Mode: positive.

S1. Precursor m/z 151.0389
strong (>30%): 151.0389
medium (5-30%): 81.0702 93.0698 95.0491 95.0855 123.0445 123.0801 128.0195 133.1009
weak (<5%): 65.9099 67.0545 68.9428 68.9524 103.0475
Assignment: Best ion formula, uncertain: C8H7O3+. tR 3.6 min.

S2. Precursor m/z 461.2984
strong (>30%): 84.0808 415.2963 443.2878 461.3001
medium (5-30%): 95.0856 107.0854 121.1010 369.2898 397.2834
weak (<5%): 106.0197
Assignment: Mass differences fit H2O to 443.2878, CH2O2 + H2O to 397.2834. Small ions: 121.1010 C9H13+, 107.0854 C8H11+, 95.0856 C7H11+, 84.0808 C5H10N+. tR 4.3 min.

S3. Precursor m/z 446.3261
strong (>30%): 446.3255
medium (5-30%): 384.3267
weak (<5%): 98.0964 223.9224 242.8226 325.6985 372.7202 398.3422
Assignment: Best ion formula, uncertain: C27H44NO4+. tR 3.8 min.

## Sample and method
Source given for the study: environmental samples
Acquired on: Q Exactive
Study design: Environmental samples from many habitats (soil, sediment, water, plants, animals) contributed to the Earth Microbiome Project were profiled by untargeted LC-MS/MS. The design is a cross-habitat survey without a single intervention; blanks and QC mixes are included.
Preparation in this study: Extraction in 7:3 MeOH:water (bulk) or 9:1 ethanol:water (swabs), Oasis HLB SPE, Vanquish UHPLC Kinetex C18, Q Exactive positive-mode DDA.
Sample: method: C18 reversed-phase, positive mode, Q Exactive DDA
Study: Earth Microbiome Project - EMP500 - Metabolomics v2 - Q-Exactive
